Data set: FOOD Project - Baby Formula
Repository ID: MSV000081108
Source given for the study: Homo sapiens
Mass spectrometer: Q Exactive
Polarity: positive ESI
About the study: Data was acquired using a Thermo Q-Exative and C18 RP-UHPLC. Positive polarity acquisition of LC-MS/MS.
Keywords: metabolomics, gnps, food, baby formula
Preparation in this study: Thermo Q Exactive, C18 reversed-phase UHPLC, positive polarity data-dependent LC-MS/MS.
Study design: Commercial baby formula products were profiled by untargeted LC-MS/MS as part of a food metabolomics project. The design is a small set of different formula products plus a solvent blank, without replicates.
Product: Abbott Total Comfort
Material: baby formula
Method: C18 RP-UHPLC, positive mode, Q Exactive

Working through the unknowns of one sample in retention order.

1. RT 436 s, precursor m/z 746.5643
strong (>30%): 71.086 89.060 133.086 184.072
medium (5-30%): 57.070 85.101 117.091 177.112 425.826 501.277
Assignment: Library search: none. No formula scored well. By mass alone: 133.086 C6H13O3+, 89.060 C4H9O2+, 85.101 C6H13+, 71.086 C5H11+, 57.070 C4H9+.

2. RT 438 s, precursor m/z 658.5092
strong (>30%): 71.086 [C5H11+] 89.060 [C4H9O2+] 133.086 [C6H13O3+]
medium (5-30%): 57.070 [C4H9+] 73.065 [C4H9O+] 85.101 [C6H13+] 177.112 [C8H17O4+]
weak (<5%): 117.091 [C6H13O2+] 298.906 539.220
Assignment: [M+NH4]+ of C33H68O11; a weak lead is C13-Alcohol-10-ethoxylate, CCCCCCCCCCCCCOCCOCCOCCOCCOCCOCCOCCOCCOCCOCCO or something close to it. Class: Organooxygen compounds.
Candidates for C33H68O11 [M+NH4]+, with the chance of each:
  0.38 C13-Alcohol-10-ethoxylate, CCCCCCCCCCCCCOCCOCCOCCOCCOCCOCCOCCOCCOCCOCCO
  0.04 CC(C)CCCCCCCCCCOCCOCCOCCOCCOCCOCCOCCOCCOCCOCCO
  0.58 other

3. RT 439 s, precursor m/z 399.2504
strong (>30%): 57.070 [C4H9+] 101.096 [C6H13O+] 199.073 [C6H16O5P+]
medium (5-30%): 55.055 [C4H7+] 71.086 [C5H11+] 80.948 83.086 [C6H11+] 90.977 111.044 [C6H7O2+] 299.162 [C12H28O6P+]
Assignment: Tentatively Tri(butoxyethyl)phosphate, CCCCOCCOP(=O)(OCCOCCCC)OCCOCCCC (C18H39O7P, [M+H]+). Class: Organic phosphoric acids and derivatives.
Candidates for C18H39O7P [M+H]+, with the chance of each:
  0.54 Tri(butoxyethyl)phosphate, CCCCOCCOP(=O)(OCCOCCCC)OCCOCCCC
  0.46 other

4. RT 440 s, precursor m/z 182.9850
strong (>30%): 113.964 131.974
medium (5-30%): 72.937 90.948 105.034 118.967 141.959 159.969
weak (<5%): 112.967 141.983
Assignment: Reads as inorganic or metal-containing ion.

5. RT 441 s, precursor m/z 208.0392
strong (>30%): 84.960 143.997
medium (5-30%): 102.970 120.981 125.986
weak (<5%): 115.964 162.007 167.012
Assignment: Reads as calcium adduct ion (CaC7H10N3O2+).

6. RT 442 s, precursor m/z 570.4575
strong (>30%): 89.060 [C4H9O2+] 133.086 [C6H13O3+]
medium (5-30%): 57.070 [C4H9+] 71.086 [C5H11+] 85.101 [C6H13+] 117.090 [C6H13O2+] 177.113 [C8H17O4+]
weak (<5%): 73.065 220.934 555.222
Assignment: [M+NH4]+ of C29H60O9; a weak lead is CCCCCCCCCCCCCOCCOCCOCCOCCOCCOCCOCCOCCO or something close to it. Class: Organooxygen compounds.
Candidates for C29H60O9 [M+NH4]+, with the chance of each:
  0.54 CCCCCCCCCCCCCOCCOCCOCCOCCOCCOCCOCCOCCO
  0.05 CC(C)CCCCCCCCCCOCCOCCOCCOCCOCCOCCOCCOCCO
  0.04 CCCCCCCCCCCC(C)OCCOCCOCCOCCOCCOCCOCCOCCO
  0.37 other

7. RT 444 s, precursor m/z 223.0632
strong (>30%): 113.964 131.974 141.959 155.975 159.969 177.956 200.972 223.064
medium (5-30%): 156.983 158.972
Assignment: Reads as inorganic or metal-containing ion.

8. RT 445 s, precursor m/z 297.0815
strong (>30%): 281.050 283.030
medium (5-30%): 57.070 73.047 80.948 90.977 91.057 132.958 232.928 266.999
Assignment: Reads as metal adduct ion.

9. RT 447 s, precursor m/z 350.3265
strong (>30%): 89.060 151.097 [C6H15O4+]
medium (5-30%): 57.070 [C4H9+] 71.086 [C5H11+] 73.029 [C3H5O2+] 85.101 [C6H13+] 90.977 107.070 [C4H11O3+] 133.086 333.300 [C19H41O4+ (NH3 lost)]
Assignment: [M+NH4]+ of C19H40O4; a weak lead is 2-[2-(2-tridecoxyethoxy)ethoxy]ethanol, CCCCCCCCCCCCCOCCOCCOCCO or something close to it. Class: Organooxygen compounds.
Candidates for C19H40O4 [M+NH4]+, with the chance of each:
  0.58 2-[2-(2-tridecoxyethoxy)ethoxy]ethanol, CCCCCCCCCCCCCOCCOCCOCCO
  0.07 2-[2-[2-(11-methyldodecoxy)ethoxy]ethoxy]ethanol, CC(C)CCCCCCCCCCOCCOCCOCCO
  0.35 other

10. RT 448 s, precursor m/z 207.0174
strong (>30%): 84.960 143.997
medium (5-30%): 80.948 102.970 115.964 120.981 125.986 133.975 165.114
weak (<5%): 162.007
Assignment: Reads as inorganic or metal-containing ion.

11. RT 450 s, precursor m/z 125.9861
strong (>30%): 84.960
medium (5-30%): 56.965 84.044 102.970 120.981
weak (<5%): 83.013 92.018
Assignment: Reads as calcium adduct ion (CaC3H4NO2+).

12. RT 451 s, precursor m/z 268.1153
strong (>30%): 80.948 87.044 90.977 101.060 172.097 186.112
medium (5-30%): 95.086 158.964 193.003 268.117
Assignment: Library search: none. No formula scored well. By mass alone: 172.097 C8H14NO3+, 101.060 C5H9O2+, 95.086 C7H11+, 87.044 C4H7O2+.

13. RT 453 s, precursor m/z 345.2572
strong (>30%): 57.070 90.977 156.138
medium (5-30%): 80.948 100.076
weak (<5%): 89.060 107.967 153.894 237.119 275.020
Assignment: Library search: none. No formula scored well. By mass alone: 156.138 C9H18NO+, 100.076 C5H10NO+, 57.070 C4H9+.

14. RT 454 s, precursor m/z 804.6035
strong (>30%): 89.060 [C4H9O2+] 133.086 [C6H13O3+]
medium (5-30%): 57.070 [C4H9+] 71.086 [C5H11+] 73.065 [C4H9O+] 85.101 [C6H13+] 87.044 [C4H7O2+] 117.091 [C6H13O2+] 177.112 [C8H17O4+]
weak (<5%): 608.099
Assignment: [M+NH4]+ of C40H82O14; a weak lead is CCCCCCCCCCCCCCOCCOCCOCCOCCOCCOCCOCCOCCOCCOCCOCCOCCOCCO or something close to it. Class: Organooxygen compounds.
Candidates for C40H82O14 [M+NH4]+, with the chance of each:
  0.51 CCCCCCCCCCCCCCOCCOCCOCCOCCOCCOCCOCCOCCOCCOCCOCCOCCOCCO
  0.49 other

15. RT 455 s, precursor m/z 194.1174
strong (>30%): 135.044 [C8H7O2+ (C3H9N lost)] 194.118 [C11H16NO2+ (precursor)]
medium (5-30%): 58.066 [C3H8N+]
weak (<5%): 107.049 [C7H7O+ (C4H9NO lost)] 116.968 136.048
Assignment: Tentatively (4-carboxyphenyl)methyl-trimethylazanium, C[N+](C)(C)Cc1ccc(C(=O)O)cc1 (C11H16NO2, [M]+).
Candidates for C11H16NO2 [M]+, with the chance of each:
  0.58 (4-carboxyphenyl)methyl-trimethylazanium, C[N+](C)(C)Cc1ccc(C(=O)O)cc1
  0.06 (3-carboxyphenyl)methyl-trimethylazanium, C[N+](C)(C)Cc1cccc(C(=O)O)c1
  0.36 other

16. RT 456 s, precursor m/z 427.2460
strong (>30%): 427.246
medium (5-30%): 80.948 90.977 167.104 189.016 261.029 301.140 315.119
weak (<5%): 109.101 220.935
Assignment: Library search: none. No formula scored well. By mass alone: 109.101 C8H13+.

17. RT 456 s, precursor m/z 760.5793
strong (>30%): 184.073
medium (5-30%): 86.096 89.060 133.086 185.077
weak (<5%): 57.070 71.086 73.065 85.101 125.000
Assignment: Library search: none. No formula scored well. By mass alone: 133.086 C6H13O3+, 89.060 C4H9O2+, 86.096 C5H12N+.

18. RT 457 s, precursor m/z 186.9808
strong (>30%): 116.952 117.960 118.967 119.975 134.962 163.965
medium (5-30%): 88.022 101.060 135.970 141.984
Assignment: Reads as inorganic or metal-containing ion.

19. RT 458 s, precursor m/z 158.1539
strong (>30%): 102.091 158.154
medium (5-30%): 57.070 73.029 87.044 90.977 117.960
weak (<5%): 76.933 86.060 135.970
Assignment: Best ion formula, uncertain: C9H20NO+.

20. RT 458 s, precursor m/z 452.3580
strong (>30%): 89.060 [C4H9O2+] 133.086 [C6H13O3+] 239.149 [C10H23O6+]
medium (5-30%): 57.070 [C4H9+] 71.086 [C5H11+] 73.029 [C3H5O2+] 80.948 85.101 [C6H13+] 90.977 407.337 [C22H47O6+ (CH3NO lost)]
Assignment: Likely formula C23H46O7 ([M+NH4]+, ion C23H50NO7+). Class: Carboxylic acids and derivatives.
Candidates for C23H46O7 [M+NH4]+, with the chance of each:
  0.09 CCCCCCCCCCCCOCCOCCOCCOCCOCCOC=O (in silico)
  0.07 C=CCCCCCCCCCOCCOCCOCCOCCOCCOCCO
  0.84 other

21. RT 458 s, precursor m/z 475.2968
strong (>30%): 251.046 [C12H12O4P+] 307.109 [C16H20O4P+] 363.172 [C20H28O4P+]
medium (5-30%): 57.071 [C4H9+] 140.068 252.049 364.177 419.235 [C24H36O4P+ (C4H8 lost)] 443.769
weak (<5%): 80.948
Assignment: Tentatively bis(2,4-ditert-butylphenyl) hydrogen phosphate, CC(C)(C)c1ccc(OP(=O)(O)Oc2ccc(C(C)(C)C)cc2C(C)(C)C)c(C(C)(C)C)c1 (C28H43O4P, [M+H]+). Class: Organic phosphoric acids and derivatives.
Candidates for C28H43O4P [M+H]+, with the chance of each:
  0.58 bis(2,4-ditert-butylphenyl) hydrogen phosphate, CC(C)(C)c1ccc(OP(=O)(O)Oc2ccc(C(C)(C)C)cc2C(C)(C)C)c(C(C)(C)C)c1
  0.42 other

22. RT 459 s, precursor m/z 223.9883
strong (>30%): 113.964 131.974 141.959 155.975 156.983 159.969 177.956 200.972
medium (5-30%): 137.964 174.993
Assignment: Reads as inorganic or metal-containing ion.

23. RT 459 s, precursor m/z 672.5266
strong (>30%): 89.060 [C4H9O2+] 133.086 [C6H13O3+]
medium (5-30%): 57.070 [C4H9+] 71.086 [C5H11+] 73.065 [C4H9O+] 85.101 [C6H13+] 87.044 [C4H7O2+] 97.101 [C7H13+] 177.112 [C8H17O4+]
weak (<5%): 131.071
Assignment: [M+NH4]+ of C34H70O11; a weak lead is CCCCCCCCCCCCCCOCCOCCOCCOCCOCCOCCOCCOCCOCCOCCO or something close to it. Class: Organooxygen compounds.
Candidates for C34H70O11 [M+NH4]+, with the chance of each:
  0.60 CCCCCCCCCCCCCCOCCOCCOCCOCCOCCOCCOCCOCCOCCOCCO
  0.40 other

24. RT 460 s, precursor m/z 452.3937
strong (>30%): 89.060 133.086 239.149 [C10H23O6+]
medium (5-30%): 71.086 [C5H11+] 73.029 [C3H5O2+] 80.948 85.101 [C6H13+] 90.976 107.967 177.113
Assignment: Likely CCCCCCCCCCCCCCOCCOCCOCCOCCOCCO or a close isomer (C24H50O6, [M+NH4]+). Class: Organooxygen compounds.
Candidates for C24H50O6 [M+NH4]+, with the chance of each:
  0.73 CCCCCCCCCCCCCCOCCOCCOCCOCCOCCO
  0.27 other

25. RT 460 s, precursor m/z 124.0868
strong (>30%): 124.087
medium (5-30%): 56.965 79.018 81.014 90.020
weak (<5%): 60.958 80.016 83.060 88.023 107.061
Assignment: Ion formula C6H10N3+; adduct and structure open.

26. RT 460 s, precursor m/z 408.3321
strong (>30%): 89.060 133.086 195.123 [C8H19O5+]
medium (5-30%): 57.070 [C4H9+] 71.086 [C5H11+] 73.029 [C3H5O2+] 85.101 [C6H13+] 90.977 177.112 363.310 [C20H43O5+ (CH3NO lost)]
Assignment: [M+NH4]+ of C21H42O6; a weak lead is 2-[2-[2-(2-dodecoxyethoxy)ethoxy]ethoxy]ethyl formate, CCCCCCCCCCCCOCCOCCOCCOCCOC=O or something close to it. Class: Carboxylic acids and derivatives.
Candidates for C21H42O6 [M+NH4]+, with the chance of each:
  0.70 2-[2-[2-(2-dodecoxyethoxy)ethoxy]ethoxy]ethyl formate, CCCCCCCCCCCCOCCOCCOCCOCCOC=O
  0.30 other

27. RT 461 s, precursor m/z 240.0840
strong (>30%): 87.044 [C4H7O2+] 158.081 [C7H12NO3+ (C2H3NaO2 lost)] 172.097 [C8H14NO3+ (CHNaO2 lost)]
medium (5-30%): 73.029 [C3H5O2+] 89.060 [C4H9O2+] 90.977 240.083 [C9H15NNaO5+ (precursor)]
weak (<5%): 120.081 173.101
Assignment: Best ion formula, uncertain: C9H15NNaO5+. This ion alone may not settle the call.

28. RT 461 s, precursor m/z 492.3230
strong (>30%): 251.046 [C12H12O4P+] 307.109 [C16H20O4P+] 363.172 [C20H28O4P+] 419.234 [C24H36O4P+ (C4H11N lost)]
medium (5-30%): 57.070 [C4H9+] 90.976 288.922 364.175 475.297 [C28H44O4P+ (NH3 lost)]
weak (<5%): 308.113
Assignment: Tentatively bis(2,4-ditert-butylphenyl) hydrogen phosphate, CC(C)(C)c1ccc(OP(=O)(O)Oc2ccc(C(C)(C)C)cc2C(C)(C)C)c(C(C)(C)C)c1 (C28H43O4P, [M+NH4]+). Class: Organic phosphoric acids and derivatives.
Candidates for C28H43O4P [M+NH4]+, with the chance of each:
  0.64 bis(2,4-ditert-butylphenyl) hydrogen phosphate, CC(C)(C)c1ccc(OP(=O)(O)Oc2ccc(C(C)(C)C)cc2C(C)(C)C)c(C(C)(C)C)c1
  0.04 bis(2,6-ditert-butylphenyl) hydrogen phosphate, CC(C)(C)c1cccc(C(C)(C)C)c1OP(=O)(O)Oc1c(C(C)(C)C)cccc1C(C)(C)C
  0.03 bis(3,5-ditert-butylphenyl) hydrogen phosphate, CC(C)(C)c1cc(OP(=O)(O)Oc2cc(C(C)(C)C)cc(C(C)(C)C)c2)cc(C(C)(C)C)c1
  0.29 other

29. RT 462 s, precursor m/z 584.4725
strong (>30%): 89.060 [C4H9O2+] 133.086 [C6H13O3+]
medium (5-30%): 57.070 [C4H9+] 71.086 [C5H11+] 85.101 [C6H13+] 177.112 [C8H17O4+]
weak (<5%): 69.070 80.948 285.279 533.581
Assignment: [M+NH4]+ of C30H62O9; a weak lead is CCCCCCCCCCCCCCOCCOCCOCCOCCOCCOCCOCCOCCO or something close to it. Class: Organooxygen compounds.
Candidates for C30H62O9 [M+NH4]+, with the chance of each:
  0.60 CCCCCCCCCCCCCCOCCOCCOCCOCCOCCOCCOCCOCCO
  0.40 other

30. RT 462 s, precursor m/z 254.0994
strong (>30%): 87.044 [C4H7O2+] 172.097 [C8H14NO3+ (C2H3NaO2 lost)]
medium (5-30%): 101.060 [C5H9O2+] 186.112 [C9H16NO3+ (CHNaO2 lost)] 194.079 [C8H13NNaO3+ (C2H4O2 lost)] 254.100 [C10H17NNaO5+ (precursor)]
weak (<5%): 173.100
Assignment: Tentatively 2-[acetyl(2-acetyloxyethyl)amino]ethyl acetate, CC(=O)OCCN(CCOC(C)=O)C(C)=O (C10H17NO5, [M+Na]+). Class: Carboxylic acids and derivatives.
Candidates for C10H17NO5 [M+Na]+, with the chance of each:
  0.65 2-[acetyl(2-acetyloxyethyl)amino]ethyl acetate, CC(=O)OCCN(CCOC(C)=O)C(C)=O
  0.35 other

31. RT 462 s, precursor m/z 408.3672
strong (>30%): 89.060 133.086 195.123 [C8H19O5+]
medium (5-30%): 57.070 [C4H9+] 71.086 [C5H11+] 73.029 [C3H5O2+] 80.948 85.101 [C6H13+] 90.976 177.112
Assignment: [M+NH4]+ of C22H46O5; a weak lead is 2-[2-[2-(2-tetradecoxyethoxy)ethoxy]ethoxy]ethanol, CCCCCCCCCCCCCCOCCOCCOCCOCCO or something close to it. Class: Organooxygen compounds.
Candidates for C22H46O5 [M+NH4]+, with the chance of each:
  0.62 2-[2-[2-(2-tetradecoxyethoxy)ethoxy]ethoxy]ethanol, CCCCCCCCCCCCCCOCCOCCOCCOCCO
  0.38 other

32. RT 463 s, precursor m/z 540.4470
strong (>30%): 89.060 133.086
medium (5-30%): 57.070 [C4H9+] 64.978 71.086 [C5H11+] 85.101 [C6H13+] 90.977 177.112 200.953 327.199
Assignment: [M+NH4]+ of C28H58O8; a weak lead is CCCCCCCCCCCCCCOCCOCCOCCOCCOCCOCCOCCO or something close to it. Class: Organooxygen compounds.
Candidates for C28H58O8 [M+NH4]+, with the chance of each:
  0.61 CCCCCCCCCCCCCCOCCOCCOCCOCCOCCOCCOCCO
  0.39 other

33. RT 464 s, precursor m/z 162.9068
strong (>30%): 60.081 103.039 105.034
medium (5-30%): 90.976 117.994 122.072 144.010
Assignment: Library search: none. No formula scored well.

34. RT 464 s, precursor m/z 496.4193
strong (>30%): 89.060 133.086
medium (5-30%): 57.070 [C4H9+] 71.086 [C5H11+] 85.101 [C6H13+] 177.112 283.174 [C12H27O7+] 479.397
weak (<5%): 87.044 97.101 [C7H13+]
Assignment: [M+NH4]+ of C26H54O7; a weak lead is 3,6,9,12,15,18-Hexaoxadotriacontan-1-ol, CCCCCCCCCCCCCCOCCOCCOCCOCCOCCOCCO or something close to it. Class: Organooxygen compounds.
Candidates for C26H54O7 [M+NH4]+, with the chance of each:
  0.59 3,6,9,12,15,18-Hexaoxadotriacontan-1-ol, CCCCCCCCCCCCCCOCCOCCOCCOCCOCCOCCO
  0.41 other
